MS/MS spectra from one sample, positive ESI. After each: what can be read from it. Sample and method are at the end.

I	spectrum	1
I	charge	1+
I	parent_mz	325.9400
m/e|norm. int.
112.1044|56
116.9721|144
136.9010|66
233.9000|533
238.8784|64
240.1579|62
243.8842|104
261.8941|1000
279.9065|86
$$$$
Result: Reads as inorganic or metal-containing ion. RT 10.7 min.

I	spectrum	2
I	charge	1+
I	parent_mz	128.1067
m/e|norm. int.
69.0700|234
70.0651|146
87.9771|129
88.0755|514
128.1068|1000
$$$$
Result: Likely formula C7H13NO ([M+H]+, ion C7H14NO+). RT 10.7 min.
Annotated peaks: 69.0700 C5H9+ loss of C2H5NO; 70.0651 C4H8N+ loss of C3H6O; 88.0755 C4H10NO+ loss of C3H4; 128.1068 C7H14NO+ precursor

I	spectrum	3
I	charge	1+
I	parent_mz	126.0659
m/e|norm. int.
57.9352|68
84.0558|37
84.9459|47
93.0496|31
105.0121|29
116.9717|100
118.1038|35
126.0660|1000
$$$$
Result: Best ion formula, uncertain: C5H8N3O+. A better scan would help confirm this. RT 10.7 min.

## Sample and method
Organism: Rattus
Acquired on: Q Exactive
Preparation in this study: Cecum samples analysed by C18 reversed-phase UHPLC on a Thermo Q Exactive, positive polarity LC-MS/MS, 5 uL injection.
This injection: material: cecum; method: C18 reversed-phase UHPLC, Q Exactive, positive mode
Project: SEED - Rat Cecum
MassIVE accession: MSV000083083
